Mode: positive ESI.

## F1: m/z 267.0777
1. 267.075 (100) C10H16N2NaO3S+ precursor
2. 265.249 (4)
3. 250.051 (4) C10H13NNaO3S+ loss of NH3
4. 239.046 (4) C8H12N2NaO3S+ loss of C2H4
5. 221.029 (6)
6. 220.927 (4)
7. 209.005 (4)
8. 204.080 (9)
9. 203.078 (26) C9H12N2NaO2+ loss of CH4OS
10. 198.139 (4)
11. 177.006 (12)
12. 171.058 (4) C7H11N2OS+ loss of C3H5NaO2
13. 162.016 (4) C6H5NNaO3+ loss of C4H11NS
14. 154.949 (4)
15. 149.013 (7)
16. 148.080 (5) C6H14NOS+ loss of C4H2NNaO2
17. 146.058 (4)
18. 137.131 (4)
19. 131.005 (14)
20. 124.009 (4)
21. 120.078 (4) C6H11NNa+ loss of C4H5NO3S
22. 98.975 (7)
Annotation: Best ion formula, uncertain: C10H16N2NaO3S+. A better scan would help confirm this. Confidence 0.66. Retention time: 0.7 min.
Candidates for C10H16N2O3S [M+Na]+, with the chance of each: Cyclo(L-Pro-OMet), C[S+]([O-])CCC1NC(=O)C2CCCN2C1=O, p=26% | something else, p=74%

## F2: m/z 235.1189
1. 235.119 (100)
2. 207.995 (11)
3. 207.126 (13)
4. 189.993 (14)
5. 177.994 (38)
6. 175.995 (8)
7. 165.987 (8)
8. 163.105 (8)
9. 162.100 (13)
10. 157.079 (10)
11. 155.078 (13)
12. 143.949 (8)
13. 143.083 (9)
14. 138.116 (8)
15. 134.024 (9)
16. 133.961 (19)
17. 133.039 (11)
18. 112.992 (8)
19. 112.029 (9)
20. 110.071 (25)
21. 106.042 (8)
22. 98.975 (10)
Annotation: Ion formula C11H15N4O2+; adduct and structure open. A better scan would help confirm this. Retention time: 0.3 min.

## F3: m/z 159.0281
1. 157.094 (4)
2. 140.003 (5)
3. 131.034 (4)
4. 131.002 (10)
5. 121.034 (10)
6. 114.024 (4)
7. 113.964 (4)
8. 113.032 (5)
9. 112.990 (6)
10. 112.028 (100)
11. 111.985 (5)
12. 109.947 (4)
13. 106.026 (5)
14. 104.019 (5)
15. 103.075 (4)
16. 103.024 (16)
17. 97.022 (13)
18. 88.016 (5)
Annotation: Best ion formula, uncertain: C5H4N4NaO+. This ion alone may not settle the call. Some main peaks are unassigned, so the spectrum may be mixed. Retention time: 0.3 min.

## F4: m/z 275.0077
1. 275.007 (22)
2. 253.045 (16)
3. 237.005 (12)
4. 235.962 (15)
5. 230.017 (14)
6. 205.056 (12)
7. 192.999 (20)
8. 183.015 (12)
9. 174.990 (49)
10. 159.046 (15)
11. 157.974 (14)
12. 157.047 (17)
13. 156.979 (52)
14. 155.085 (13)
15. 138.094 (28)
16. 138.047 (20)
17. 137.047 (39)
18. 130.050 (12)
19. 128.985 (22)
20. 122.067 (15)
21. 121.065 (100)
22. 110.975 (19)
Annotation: Reads as metal adduct ion. A better scan would help confirm this. Confidence 0.81. Retention time: 0.4 min.

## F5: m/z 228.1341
1. 226.077 (9)
2. 211.106 (100) C10H15N2O3+ loss of NH3
3. 194.129 (8)
4. 189.071 (9)
5. 182.086 (8)
6. 181.221 (7)
7. 181.103 (8)
8. 171.056 (8)
9. 170.099 (7)
10. 169.096 (22) C8H13N2O2+ loss of C2H5NO
11. 168.941 (8)
12. 167.122 (7)
13. 161.958 (7)
14. 145.991 (8)
15. 145.931 (8)
16. 141.103 (14) C7H13N2O+ loss of C3H5NO2
17. 130.961 (8)
18. 113.108 (16) C6H13N2+ loss of C4H5NO3
19. 100.931 (12)
20. 99.943 (8)
21. 97.970 (8)
22. 96.086 (8)
Annotation: Likely formula C10H17N3O3 ([M+H]+, ion C10H18N3O3+). Class: Carboxylic acids and derivatives. A better scan would help confirm this. Confidence 0.89. Retention time: 0.8 min.
Candidates for C10H17N3O3 [M+H]+, with the chance of each: CC(C)CC1NC(=O)C(CC(N)=O)NC1=O, p=18% | Cordycedipeptide A, CCC(C)C1NC(=O)C(CC(N)=O)NC1=O, p=7% | something else, p=75%

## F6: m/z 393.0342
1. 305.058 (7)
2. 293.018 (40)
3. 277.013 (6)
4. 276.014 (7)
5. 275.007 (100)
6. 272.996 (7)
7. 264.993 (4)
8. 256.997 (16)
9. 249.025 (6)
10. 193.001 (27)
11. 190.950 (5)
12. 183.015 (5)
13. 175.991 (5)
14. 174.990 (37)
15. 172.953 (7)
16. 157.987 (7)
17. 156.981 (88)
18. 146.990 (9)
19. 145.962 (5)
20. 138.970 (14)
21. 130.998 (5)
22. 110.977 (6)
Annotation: Candidate ion formulas, none certain: C12H14N2O11P+ (score 0.17, explains 93%). Retention time: 0.4 min.

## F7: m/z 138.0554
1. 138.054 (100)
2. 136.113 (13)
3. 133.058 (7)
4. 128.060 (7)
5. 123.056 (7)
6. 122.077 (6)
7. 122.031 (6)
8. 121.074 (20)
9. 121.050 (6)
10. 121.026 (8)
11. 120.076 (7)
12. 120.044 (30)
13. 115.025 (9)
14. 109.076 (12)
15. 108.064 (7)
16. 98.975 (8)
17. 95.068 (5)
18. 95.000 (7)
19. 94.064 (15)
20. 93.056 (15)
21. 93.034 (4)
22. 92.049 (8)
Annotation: Ion formula C7H8NO2+; adduct and structure open. Retention time: 0.9 min.

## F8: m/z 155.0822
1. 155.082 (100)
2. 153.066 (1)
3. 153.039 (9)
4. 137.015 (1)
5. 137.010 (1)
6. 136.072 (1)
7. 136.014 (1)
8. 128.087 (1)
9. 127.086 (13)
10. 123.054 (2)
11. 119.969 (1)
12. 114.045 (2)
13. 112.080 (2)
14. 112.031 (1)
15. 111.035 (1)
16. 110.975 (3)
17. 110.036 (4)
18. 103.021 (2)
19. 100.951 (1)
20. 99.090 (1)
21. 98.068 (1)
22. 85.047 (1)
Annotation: Best ion formula, uncertain: C7H11N2O2+. Retention time: 0.4 min.

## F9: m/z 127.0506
1. 127.050 (100) C5H7N2O2+ precursor
2. 115.027 (13)
3. 112.991 (9)
4. 111.024 (9)
5. 110.025 (41) C5H4NO2+ loss of NH3
6. 109.053 (7)
7. 109.039 (9) C5H5N2O+ loss of H2O
Annotation: Tentatively Thymine, Cc1cnc(O)nc1O (C5H6N2O2, [M+H]+). Confidence 0.61. Retention time: 0.5 min.
Candidates for C5H6N2O2 [M+H]+, with the chance of each: Thymine, Cc1cnc(O)nc1O, p=61% | 6-methyl-1H-pyrimidine-2,4-dione, Cc1cc(=O)[nH]c(=O)[nH]1, p=3% | something else, p=36%

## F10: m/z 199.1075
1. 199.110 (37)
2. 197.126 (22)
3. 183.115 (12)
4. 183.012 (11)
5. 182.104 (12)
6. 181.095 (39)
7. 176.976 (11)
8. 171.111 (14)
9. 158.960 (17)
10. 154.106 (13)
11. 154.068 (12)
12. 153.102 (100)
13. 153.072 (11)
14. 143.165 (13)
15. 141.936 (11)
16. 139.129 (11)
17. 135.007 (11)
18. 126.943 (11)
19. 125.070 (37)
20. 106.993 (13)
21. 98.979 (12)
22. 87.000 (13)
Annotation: Likely formula C9H14N2O3 ([M+H]+, ion C9H15N2O3+). Retention time: 0.5 min.

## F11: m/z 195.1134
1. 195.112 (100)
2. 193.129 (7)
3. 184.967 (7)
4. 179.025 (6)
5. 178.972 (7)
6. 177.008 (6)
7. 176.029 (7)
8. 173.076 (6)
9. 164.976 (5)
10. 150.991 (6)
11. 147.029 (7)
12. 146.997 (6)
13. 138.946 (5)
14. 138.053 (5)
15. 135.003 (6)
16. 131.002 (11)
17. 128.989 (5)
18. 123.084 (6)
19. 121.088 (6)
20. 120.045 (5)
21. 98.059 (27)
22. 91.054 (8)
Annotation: Best ion formula, uncertain: C10H15N2O2+. Retention time: 1.0 min.

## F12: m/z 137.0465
1. 137.046 (100) C5H5N4O+ precursor
2. 128.048 (2)
3. 122.066 (3)
4. 121.961 (2)
5. 121.087 (8)
6. 121.065 (13)
7. 121.044 (2)
8. 120.021 (3)
9. 119.034 (33) C5H3N4+ loss of H2O
10. 111.036 (2)
11. 110.035 (16) C4H4N3O+ loss of HCN
12. 103.054 (4)
13. 100.959 (2)
14. 95.043 (1)
15. 94.039 (3) C4H4N3+ loss of HNCO
16. 93.072 (2)
17. 91.053 (3)
Annotation: Likely Hypoxanthine, Oc1ncnc2nc[nH]c12 (C5H4N4O, [M+H]+). Confidence 0.77. Retention time: 0.3 min.
Candidates for C5H4N4O [M+H]+, with the chance of each: Hypoxanthine, Oc1ncnc2nc[nH]c12, p=77% | Allopurinol, Oc1ncnc2n[nH]cc12, p=5% | something else, p=18%

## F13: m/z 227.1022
1. 227.102 (25)
2. 222.061 (13)
3. 210.093 (35)
4. 209.092 (83) C10H13N2O3+ loss of H2O
5. 209.023 (12)
6. 208.083 (12)
7. 191.085 (12)
8. 186.957 (19)
9. 183.107 (12)
10. 183.010 (11)
11. 182.100 (13)
12. 181.097 (100) C9H13N2O2+ loss of CH2O2
13. 163.937 (18)
14. 161.037 (10)
15. 153.103 (15) C8H13N2O+ loss of C2H2O3
16. 145.940 (11)
17. 137.020 (11)
18. 133.968 (9)
19. 125.070 (26) C6H9N2O+ loss of C4H6O3
20. 115.940 (10)
21. 113.962 (11)
22. 97.067 (16)
Annotation: Best ion formula, uncertain: C10H15N2O4+. Confidence 0.62. Retention time: 0.7 min.

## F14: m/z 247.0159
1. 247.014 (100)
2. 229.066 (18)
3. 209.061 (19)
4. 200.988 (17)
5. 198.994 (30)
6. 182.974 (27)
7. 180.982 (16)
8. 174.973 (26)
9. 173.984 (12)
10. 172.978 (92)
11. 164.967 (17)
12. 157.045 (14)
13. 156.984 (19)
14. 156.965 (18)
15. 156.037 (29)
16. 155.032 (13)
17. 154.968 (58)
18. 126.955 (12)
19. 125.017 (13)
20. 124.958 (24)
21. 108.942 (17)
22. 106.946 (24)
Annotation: Best ion formula, uncertain: C8H9Cl2N4O+. A better scan would help confirm this. Some main peaks are unassigned, so the spectrum may be mixed. Retention time: 0.3 min.

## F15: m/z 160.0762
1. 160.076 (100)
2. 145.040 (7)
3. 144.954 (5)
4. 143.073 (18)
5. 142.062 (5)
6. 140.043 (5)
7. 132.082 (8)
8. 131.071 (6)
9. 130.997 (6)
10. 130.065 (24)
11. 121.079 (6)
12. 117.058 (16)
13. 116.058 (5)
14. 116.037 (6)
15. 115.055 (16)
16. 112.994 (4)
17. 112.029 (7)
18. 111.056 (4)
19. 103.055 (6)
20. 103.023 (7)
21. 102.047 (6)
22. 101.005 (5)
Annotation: Likely formula C10H9NO ([M+H]+, ion C10H10NO+). Retention time: 0.6 min.

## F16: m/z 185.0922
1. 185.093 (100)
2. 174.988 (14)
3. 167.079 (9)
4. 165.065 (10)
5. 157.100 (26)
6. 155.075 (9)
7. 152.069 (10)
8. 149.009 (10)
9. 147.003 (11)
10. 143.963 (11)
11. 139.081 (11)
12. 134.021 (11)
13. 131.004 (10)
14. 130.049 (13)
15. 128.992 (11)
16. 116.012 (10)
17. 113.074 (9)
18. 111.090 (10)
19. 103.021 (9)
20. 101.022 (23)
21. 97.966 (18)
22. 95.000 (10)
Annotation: Best ion formula, uncertain: C8H13N2O3+. Retention time: 0.4 min.

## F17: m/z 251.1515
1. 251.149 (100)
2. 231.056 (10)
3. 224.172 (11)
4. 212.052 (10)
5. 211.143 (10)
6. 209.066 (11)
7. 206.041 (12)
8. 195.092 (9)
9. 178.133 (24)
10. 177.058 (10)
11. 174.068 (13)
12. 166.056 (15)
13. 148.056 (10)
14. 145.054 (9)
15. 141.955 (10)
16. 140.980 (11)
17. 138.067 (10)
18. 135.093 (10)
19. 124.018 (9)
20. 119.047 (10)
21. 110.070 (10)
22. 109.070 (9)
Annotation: Best ion formula, uncertain: C12H19N4O2+. A better scan would help confirm this. Retention time: 0.5 min.

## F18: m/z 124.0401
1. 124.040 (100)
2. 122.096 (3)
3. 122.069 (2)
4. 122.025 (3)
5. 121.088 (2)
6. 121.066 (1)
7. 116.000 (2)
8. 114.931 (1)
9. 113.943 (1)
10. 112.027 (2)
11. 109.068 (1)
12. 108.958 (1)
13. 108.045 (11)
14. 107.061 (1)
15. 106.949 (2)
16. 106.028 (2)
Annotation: Likely formula C6H5NO2 ([M+H]+, ion C6H6NO2+). Retention time: 0.3 min.

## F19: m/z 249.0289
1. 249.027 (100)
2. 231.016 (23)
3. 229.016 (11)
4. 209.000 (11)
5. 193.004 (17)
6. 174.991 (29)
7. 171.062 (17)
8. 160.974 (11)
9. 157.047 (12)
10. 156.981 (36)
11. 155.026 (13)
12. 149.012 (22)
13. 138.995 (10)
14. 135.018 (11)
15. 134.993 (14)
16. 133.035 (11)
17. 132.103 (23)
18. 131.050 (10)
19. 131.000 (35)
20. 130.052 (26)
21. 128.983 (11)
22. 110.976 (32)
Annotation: Candidate ion formulas, none certain: C6H9N4O5S+ (score 0.08, explains 84%). Losses from the precursor: H2O to 231.016. Retention time: 0.4 min.

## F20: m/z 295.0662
1. 265.255 (11)
2. 251.138 (11)
3. 247.235 (9)
4. 244.932 (11)
5. 221.054 (11)
6. 210.964 (10)
7. 202.977 (24)
8. 194.046 (9) C8H5N5Na+ loss of C2H3N3O2
9. 188.014 (9)
10. 187.030 (11)
11. 186.048 (11)
12. 176.127 (10)
13. 175.043 (10)
14. 174.972 (10)
15. 159.028 (100)
16. 158.046 (9) C7H4N5+ loss of C3H4N3NaO2
17. 156.034 (19)
18. 136.010 (12)
19. 131.011 (11)
20. 113.057 (11)
21. 112.955 (10)
22. 112.031 (12)
Annotation: Likely Hypoxanthine, Oc1ncnc2nc[nH]c12 (C5H4N4O, [2M+Na]+). This ion alone may not settle the call. Confidence 0.76. Retention time: 0.3 min.

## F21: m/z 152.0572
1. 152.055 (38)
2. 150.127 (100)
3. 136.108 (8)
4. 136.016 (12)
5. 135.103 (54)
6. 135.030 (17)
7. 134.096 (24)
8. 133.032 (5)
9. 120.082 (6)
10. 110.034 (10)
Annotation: Ion formula C5H6N5O+; adduct and structure open. Some main peaks are unassigned, so the spectrum may be mixed. Retention time: 0.3 min.

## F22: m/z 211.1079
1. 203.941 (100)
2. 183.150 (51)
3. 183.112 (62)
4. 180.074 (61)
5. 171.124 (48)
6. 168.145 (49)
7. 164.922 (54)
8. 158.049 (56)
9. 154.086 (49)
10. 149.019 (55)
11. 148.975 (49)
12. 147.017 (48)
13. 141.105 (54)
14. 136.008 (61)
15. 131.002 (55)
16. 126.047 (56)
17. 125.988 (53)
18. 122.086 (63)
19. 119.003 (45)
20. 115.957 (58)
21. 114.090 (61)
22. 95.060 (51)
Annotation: Best ion formula, uncertain: C10H15N2O3+. This ion alone may not settle the call. Retention time: 1.0 min.

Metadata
Sample origin: Lactobacillus fermentum
Instrument: maXis
Material: biofilm extract
Dataset: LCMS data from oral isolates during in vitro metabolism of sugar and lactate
Tags: oral bacteria
